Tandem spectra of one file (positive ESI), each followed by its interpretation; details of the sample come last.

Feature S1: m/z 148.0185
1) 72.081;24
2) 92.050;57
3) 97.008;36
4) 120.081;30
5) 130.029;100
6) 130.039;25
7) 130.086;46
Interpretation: No annotation. Retention 0.3 min.

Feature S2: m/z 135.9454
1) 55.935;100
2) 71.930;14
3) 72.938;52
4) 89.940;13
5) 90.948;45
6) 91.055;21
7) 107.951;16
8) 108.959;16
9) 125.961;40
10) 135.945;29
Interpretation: Likely inorganic or metal-containing ion. Retention 0.3 min.

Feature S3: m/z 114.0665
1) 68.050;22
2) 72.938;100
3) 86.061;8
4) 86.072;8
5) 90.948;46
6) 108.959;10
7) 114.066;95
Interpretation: Tentative composition C4H8N3O+. This spectrum alone may not be enough to confirm it. Retention 0.3 min.

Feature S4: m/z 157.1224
1) 53.940;26
2) 55.055;36 "C4H7+ loss of C5H10O2"
3) 69.071;47 "C5H9+ loss of C4H8O2"
4) 83.050;22 "C5H7O+ loss of C4H10O"
5) 93.070;24 "C7H9+ loss of C2H8O2"
6) 95.086;24 "C7H11+ loss of C2H6O2"
7) 97.008;39
8) 97.065;27 "C6H9O+ loss of C3H8O"
9) 106.992;22
10) 125.003;100
Interpretation: Likely formula C9H16O2 ([M+H]+, ion C9H17O2+). Retention 0.3 min.

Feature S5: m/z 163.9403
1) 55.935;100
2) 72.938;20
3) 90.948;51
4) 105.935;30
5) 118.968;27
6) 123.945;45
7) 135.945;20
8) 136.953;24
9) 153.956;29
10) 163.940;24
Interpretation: Likely inorganic or metal-containing ion. Retention 0.3 min.

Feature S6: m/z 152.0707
1) 53.940;6
2) 78.998;4
3) 97.008;25
4) 106.993;4
5) 110.060;91 "C6H8NO+ loss of C2H2O"
6) 123.966;5
7) 125.003;21
8) 133.950;8
9) 134.060;5 "C8H8NO+ loss of H2O"
10) 152.071;100 "C8H10NO2+ precursor"
Interpretation: [M+H]+ of C8H9NO2; a weak lead is Acetaminophen, CC(=O)Nc1ccc(O)cc1 or something close to it. Retention 0.3 min.
Ranked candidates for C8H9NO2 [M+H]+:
Acetaminophen, CC(=O)Nc1ccc(O)cc1, p=0.43
something else, p=0.57

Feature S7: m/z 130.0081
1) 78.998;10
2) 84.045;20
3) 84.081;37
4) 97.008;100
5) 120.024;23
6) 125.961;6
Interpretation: Probably not a sample metabolite as such: aluminium adduct ion, AlC3H5NO3+. Retention 0.3 min.

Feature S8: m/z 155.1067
1) 67.055;100 "C5H7+ loss of C4H8O2"
2) 72.938;56
3) 81.070;34 "C6H9+ loss of C3H6O2"
4) 90.948;50
5) 95.086;47 "C7H11+ loss of C2H4O2"
6) 109.065;22 "C7H9O+ loss of C2H6O"
7) 109.101;73 "C8H13+ loss of CH2O2"
8) 113.964;47
9) 131.974;44
10) 136.954;24
Interpretation: Likely formula C9H14O2 ([M+H]+, ion C9H15O2+). Retention 0.4 min.
Ranked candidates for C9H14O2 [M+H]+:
2-nonen-4-olide, CCCCCC1C=CC(=O)O1, p=0.12
something else, p=0.88

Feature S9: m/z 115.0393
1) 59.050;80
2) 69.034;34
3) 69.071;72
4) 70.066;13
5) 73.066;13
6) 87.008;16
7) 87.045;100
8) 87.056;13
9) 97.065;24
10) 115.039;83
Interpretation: Precursor loses CO to 87.045, C2H4 to 87.008, CH2O2 to 69.034. By mass alone: 87.045 C4H7O2+, 87.008 C3H3O3+, 69.034 C4H5O+. Retention 0.4 min.

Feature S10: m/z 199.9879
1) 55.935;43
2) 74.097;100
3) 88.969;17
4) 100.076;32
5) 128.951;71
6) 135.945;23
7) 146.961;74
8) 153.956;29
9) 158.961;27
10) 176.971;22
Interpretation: Likely inorganic or metal-containing ion. Retention 0.4 min.

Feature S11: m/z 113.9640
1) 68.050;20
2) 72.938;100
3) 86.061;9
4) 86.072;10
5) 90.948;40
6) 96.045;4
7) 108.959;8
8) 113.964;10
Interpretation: Probably not a sample metabolite as such: iron adduct ion, FeC2H4NO+. Retention 0.4 min.

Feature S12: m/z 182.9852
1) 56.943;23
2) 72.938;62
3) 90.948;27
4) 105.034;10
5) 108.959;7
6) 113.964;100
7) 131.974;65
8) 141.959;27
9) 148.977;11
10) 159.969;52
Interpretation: Likely inorganic or metal-containing ion. A better scan would help confirm this. Retention 0.4 min.

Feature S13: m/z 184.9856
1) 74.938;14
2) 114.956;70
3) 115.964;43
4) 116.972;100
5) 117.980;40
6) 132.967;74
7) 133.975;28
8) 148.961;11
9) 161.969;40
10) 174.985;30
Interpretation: Likely inorganic or metal-containing ion. Retention 0.4 min.

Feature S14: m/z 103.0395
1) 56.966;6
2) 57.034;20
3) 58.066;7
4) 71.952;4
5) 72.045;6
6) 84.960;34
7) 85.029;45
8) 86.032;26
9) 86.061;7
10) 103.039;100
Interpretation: Precursor loses H2O to 85.029, CH2O2 to 57.034. By mass alone: 85.029 C4H5O2+. Retention 0.4 min.

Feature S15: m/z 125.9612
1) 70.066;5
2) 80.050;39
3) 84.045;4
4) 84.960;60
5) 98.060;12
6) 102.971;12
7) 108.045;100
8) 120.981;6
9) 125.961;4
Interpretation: Not annotated. Retention 0.4 min.

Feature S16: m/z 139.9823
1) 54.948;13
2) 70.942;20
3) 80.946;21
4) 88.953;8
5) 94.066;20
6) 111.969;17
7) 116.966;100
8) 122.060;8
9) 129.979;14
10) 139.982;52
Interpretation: Likely inorganic or metal-containing ion. Retention 0.4 min.

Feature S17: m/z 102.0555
1) 56.050;8 "C3H6N+ loss of CH2O2"
2) 57.034;14 "C3H5O+ loss of CH3NO"
3) 60.045;16 "C2H6NO+ loss of C2H2O"
4) 74.061;7 "C3H8NO+ loss of CO"
5) 84.045;10 "C4H6NO+ loss of H2O"
6) 85.029;100 "C4H5O2+ loss of NH3"
7) 87.068;19
8) 97.008;8
9) 102.055;30 "C4H8NO2+ precursor"
Interpretation: Likely formula C4H7NO2 ([M+H]+, ion C4H8NO2+). Retention 0.4 min.
Ranked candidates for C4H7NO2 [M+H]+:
Acetoacetamide, CC(=O)CC(N)=O, p=0.27
something else, p=0.73

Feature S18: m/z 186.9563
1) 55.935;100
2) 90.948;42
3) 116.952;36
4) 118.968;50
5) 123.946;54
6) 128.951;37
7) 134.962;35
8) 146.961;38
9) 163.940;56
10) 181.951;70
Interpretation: Likely inorganic or metal-containing ion. Retention 0.4 min.

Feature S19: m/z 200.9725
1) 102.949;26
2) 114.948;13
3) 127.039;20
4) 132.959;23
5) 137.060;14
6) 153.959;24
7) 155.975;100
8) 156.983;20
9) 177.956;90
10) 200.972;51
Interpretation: Likely inorganic or metal-containing ion. Retention 0.4 min.

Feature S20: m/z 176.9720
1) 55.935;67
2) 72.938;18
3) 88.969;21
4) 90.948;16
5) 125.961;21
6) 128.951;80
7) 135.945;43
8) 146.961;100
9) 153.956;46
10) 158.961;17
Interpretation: Likely inorganic or metal-containing ion. Retention 0.4 min.

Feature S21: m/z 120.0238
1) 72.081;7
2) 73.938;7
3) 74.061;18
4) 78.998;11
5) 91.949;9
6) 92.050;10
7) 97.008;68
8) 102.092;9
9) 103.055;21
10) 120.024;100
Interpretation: Not annotated. Retention 0.4 min.

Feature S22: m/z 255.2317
1) 55.055;43 "C4H7+"
2) 57.071;71 "C4H9+ loss of C12H22O2"
3) 69.071;74 "C5H9+ loss of C11H22O2"
4) 71.086;50 "C5H11+ loss of C11H20O2"
5) 81.070;42 "C6H9+ loss of C10H22O2"
6) 83.086;61 "C6H11+ loss of C10H20O2"
7) 97.102;44 "C7H13+ loss of C9H18O2"
8) 213.922;100
9) 219.210;42
10) 231.933;50
Interpretation: Ion formula C16H31O2+; adduct and structure open. Retention 0.4 min.

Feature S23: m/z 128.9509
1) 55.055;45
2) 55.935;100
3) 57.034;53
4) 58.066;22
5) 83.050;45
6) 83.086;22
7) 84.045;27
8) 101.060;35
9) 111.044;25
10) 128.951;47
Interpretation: No annotation. Retention 0.4 min.

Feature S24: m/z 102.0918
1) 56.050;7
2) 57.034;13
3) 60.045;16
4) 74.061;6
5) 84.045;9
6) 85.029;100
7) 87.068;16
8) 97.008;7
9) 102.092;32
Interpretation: Tentative composition C5H12NO+. Retention 0.4 min.

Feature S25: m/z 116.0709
1) 70.066;100 "C4H8N+ loss of CH2O2"
2) 88.076;10 "C4H10NO+ loss of CO"
3) 93.037;4
4) 116.071;32 "C5H10NO2+ precursor"
Interpretation: [M+H]+ of C5H9NO2; probably Proline, O=C(O)C1CCCN1 or a near isomer. Retention 0.4 min.
Ranked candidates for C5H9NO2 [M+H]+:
Proline, O=C(O)C1CCCN1, p=0.36
something else, p=0.64

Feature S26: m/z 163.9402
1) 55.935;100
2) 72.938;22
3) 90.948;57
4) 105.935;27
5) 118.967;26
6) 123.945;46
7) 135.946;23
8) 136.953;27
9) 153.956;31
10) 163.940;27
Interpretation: Likely inorganic or metal-containing ion. Retention 0.4 min.

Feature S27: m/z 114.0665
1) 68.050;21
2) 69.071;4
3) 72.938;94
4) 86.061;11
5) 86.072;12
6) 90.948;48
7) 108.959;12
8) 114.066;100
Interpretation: Tentative composition C4H8N3O+. Retention 0.4 min.

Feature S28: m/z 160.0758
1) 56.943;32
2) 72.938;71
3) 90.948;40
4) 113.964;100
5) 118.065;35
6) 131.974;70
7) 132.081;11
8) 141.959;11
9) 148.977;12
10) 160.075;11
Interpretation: Tentative composition C10H10NO+. This spectrum alone may not be enough to confirm it. Some main peaks are unassigned, so the spectrum may be mixed. Retention 0.4 min.

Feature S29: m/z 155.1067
1) 55.055;22 "C4H7+ loss of C5H8O2"
2) 67.055;100 "C5H7+ loss of C4H8O2"
3) 72.938;45
4) 81.070;41 "C6H9+ loss of C3H6O2"
5) 90.948;55
6) 95.086;55 "C7H11+ loss of C2H4O2"
7) 109.101;76 "C8H13+ loss of CH2O2"
8) 113.964;35
9) 131.974;32
10) 136.954;29
Interpretation: Likely formula C9H14O2 ([M+H]+, ion C9H15O2+). Retention 0.4 min.

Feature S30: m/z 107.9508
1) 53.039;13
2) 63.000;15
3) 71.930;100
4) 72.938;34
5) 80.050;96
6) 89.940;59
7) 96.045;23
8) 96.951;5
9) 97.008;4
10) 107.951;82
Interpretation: Probably not a sample metabolite as such: iron adduct ion, FeH4O3+. Retention 0.4 min.

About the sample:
Organism: Homo sapiens
Study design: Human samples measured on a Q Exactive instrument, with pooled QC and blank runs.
Method: Q Exactive
Project: data grenoble-08-06-2020-blabla
Keywords: chu
Repository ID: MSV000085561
